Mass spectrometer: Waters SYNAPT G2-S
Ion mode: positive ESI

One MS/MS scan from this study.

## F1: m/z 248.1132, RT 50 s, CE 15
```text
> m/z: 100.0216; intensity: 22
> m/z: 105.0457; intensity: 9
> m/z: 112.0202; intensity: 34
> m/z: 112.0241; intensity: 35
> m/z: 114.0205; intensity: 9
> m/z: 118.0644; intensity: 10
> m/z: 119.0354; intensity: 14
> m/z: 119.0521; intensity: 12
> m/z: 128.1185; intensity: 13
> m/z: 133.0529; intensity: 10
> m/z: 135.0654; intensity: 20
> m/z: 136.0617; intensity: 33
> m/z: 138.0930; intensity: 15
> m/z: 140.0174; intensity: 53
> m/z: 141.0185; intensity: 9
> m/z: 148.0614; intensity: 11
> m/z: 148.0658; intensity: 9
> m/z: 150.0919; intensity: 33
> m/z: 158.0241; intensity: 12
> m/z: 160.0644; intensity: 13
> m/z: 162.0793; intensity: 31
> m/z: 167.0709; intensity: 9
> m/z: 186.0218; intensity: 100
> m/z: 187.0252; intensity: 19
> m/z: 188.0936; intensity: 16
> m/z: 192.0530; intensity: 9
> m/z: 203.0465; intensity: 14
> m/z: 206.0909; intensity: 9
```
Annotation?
Precursor loses C2H4O2 to 188.0936.
